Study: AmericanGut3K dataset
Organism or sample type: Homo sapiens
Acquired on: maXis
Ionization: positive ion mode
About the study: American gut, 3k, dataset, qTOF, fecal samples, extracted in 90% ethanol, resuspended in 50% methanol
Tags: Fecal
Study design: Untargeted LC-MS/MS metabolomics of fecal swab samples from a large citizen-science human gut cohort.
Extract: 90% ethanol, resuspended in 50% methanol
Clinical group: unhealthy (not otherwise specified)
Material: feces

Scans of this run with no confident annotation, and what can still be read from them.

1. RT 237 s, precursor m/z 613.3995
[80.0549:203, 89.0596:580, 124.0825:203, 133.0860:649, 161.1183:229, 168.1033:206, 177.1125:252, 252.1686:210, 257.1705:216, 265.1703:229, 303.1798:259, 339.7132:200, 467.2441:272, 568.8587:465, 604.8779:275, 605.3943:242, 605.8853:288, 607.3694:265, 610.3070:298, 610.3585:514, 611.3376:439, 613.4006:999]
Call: By mass alone: 133.0860 C6H13O3+, 89.0596 C4H9O2+.

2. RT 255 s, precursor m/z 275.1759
[83.0471:57, 84.0910:61, 93.0706:79 = C7H9+, 95.0893:90, 97.1013:53 = C7H13+, 107.0444:61, 122.0926:130, 138.0950:64, 150.0920:999 = C9H12NO+, 151.0982:116, 183.0672:53, 185.1136:59, 188.0994:53, 203.1297:79, 209.1362:59, 213.1016:50, 243.1659:79, 247.1777:86, 257.1205:70, 257.2357:53, 258.1037:48, 275.1771:154 = C16H23N2O2+ precursor]
Call: Best ion formula, uncertain: C16H23N2O2+. May be an in-source fragment.

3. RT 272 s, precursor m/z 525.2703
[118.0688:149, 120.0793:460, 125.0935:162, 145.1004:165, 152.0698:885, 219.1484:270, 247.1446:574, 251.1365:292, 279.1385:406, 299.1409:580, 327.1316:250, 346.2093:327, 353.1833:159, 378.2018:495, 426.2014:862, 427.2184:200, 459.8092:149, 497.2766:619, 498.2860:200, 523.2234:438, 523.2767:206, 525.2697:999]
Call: Neutral losses: CO to 497.2766.

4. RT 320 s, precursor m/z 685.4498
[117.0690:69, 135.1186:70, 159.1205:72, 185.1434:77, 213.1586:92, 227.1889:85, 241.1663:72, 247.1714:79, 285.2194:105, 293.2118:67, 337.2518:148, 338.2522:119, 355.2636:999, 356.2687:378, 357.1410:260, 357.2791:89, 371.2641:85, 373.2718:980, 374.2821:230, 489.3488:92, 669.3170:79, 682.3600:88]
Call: Unknown.

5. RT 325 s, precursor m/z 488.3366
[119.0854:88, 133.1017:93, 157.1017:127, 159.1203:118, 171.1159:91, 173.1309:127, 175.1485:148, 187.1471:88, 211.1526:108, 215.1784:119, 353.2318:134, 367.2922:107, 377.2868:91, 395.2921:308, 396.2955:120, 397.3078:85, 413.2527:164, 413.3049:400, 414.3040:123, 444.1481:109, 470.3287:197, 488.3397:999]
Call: Composition C29H46NO5+; not identified further.

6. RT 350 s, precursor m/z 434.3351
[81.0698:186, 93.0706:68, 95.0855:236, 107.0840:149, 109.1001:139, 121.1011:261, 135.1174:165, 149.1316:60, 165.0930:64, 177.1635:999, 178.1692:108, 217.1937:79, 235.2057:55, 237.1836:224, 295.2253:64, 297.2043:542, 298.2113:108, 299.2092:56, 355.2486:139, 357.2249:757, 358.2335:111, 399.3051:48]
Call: Composition C27H45O4+; not identified further. What was isolated is the M+1 isotope of that ion.

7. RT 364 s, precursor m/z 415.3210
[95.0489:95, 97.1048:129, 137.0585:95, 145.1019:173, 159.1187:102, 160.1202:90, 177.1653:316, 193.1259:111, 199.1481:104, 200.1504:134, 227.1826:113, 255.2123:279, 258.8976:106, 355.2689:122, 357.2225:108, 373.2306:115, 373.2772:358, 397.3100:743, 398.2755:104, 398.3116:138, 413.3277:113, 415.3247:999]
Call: By mass alone: 145.1019 C11H13+.

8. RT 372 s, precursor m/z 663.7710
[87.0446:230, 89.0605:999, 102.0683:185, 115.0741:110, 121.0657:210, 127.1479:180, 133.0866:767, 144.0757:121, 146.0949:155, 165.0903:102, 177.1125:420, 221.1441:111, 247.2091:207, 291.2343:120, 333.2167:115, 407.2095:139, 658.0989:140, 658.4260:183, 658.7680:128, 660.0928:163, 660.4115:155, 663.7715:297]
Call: By mass alone: 133.0866 C6H13O3+, 127.1479 C9H19+, 121.0657 C8H9O+, 87.0446 C4H7O2+.

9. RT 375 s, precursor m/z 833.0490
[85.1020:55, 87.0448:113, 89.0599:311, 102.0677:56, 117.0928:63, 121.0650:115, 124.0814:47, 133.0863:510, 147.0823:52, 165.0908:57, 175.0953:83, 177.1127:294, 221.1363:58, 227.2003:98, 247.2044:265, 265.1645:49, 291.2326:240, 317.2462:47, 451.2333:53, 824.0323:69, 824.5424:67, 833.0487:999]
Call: By mass alone: 133.0863 C6H13O3+, 121.0650 C8H9O+, 89.0599 C4H9O2+, 87.0448 C4H7O2+.

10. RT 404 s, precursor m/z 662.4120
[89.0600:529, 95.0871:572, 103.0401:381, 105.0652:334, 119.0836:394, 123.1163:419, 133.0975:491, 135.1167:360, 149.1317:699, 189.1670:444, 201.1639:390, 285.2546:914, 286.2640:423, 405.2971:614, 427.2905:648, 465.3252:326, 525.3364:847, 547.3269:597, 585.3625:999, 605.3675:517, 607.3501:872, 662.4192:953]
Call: By mass alone: 135.1167 C10H15+, 133.0975 C5H13N2O2+, 89.0600 C4H9O2+.

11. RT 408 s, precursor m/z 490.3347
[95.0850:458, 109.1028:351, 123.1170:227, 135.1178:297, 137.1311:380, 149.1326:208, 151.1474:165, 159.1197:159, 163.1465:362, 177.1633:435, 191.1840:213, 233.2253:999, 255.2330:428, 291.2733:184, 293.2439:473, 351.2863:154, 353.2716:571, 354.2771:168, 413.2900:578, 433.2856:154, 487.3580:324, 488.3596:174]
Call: By mass alone: 149.1326 C11H17+, 123.1170 C9H15+.

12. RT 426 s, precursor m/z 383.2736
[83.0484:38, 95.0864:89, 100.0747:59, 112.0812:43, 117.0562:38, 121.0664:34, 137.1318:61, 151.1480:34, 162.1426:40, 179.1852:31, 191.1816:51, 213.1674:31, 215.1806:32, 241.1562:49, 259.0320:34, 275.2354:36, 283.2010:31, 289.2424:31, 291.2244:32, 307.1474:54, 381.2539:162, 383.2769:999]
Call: By mass alone: 151.1480 C11H19+.

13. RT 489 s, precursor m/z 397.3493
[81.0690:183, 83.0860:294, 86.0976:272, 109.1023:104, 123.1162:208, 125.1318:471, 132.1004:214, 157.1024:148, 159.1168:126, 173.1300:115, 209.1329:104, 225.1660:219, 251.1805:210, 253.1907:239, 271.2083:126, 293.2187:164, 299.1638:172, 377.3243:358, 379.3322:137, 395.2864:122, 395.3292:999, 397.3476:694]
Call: By mass alone: 159.1168 C12H15+, 83.0860 C6H11+.

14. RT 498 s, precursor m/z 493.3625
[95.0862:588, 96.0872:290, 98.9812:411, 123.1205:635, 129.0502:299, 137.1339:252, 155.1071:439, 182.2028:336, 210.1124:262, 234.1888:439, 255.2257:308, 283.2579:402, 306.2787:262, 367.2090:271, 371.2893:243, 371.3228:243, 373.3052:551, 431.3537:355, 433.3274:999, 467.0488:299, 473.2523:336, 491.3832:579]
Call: By mass alone: 155.1071 C9H15O2+, 95.0862 C7H11+.

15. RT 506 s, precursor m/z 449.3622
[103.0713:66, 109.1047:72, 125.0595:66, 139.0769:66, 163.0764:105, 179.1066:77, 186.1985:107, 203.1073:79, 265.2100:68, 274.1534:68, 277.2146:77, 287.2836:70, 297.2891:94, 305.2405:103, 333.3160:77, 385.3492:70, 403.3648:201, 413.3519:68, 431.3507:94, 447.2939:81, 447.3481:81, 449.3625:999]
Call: Best ion formula, uncertain: C28H49O4+.

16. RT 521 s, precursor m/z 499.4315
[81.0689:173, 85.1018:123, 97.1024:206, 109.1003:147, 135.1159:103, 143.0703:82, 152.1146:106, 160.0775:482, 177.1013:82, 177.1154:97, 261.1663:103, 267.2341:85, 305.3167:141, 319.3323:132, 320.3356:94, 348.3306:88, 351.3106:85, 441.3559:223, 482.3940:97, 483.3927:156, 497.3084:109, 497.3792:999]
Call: By mass alone: 143.0703 C7H11O3+, 85.1018 C6H13+.

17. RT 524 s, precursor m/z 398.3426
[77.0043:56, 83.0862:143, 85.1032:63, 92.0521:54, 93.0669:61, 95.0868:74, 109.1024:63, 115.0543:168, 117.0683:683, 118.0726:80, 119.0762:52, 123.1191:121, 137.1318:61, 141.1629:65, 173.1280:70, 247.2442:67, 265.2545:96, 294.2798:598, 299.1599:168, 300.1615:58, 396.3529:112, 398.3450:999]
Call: Composition C27H44NO+; not identified further. This scan alone may not settle the call.

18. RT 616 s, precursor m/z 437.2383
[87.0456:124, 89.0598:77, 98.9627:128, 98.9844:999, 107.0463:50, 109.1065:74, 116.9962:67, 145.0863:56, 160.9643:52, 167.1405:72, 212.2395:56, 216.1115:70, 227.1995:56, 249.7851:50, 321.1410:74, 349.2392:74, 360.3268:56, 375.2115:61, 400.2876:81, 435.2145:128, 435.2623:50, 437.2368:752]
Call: By mass alone: 145.0863 C7H13O3+, 89.0598 C4H9O2+.
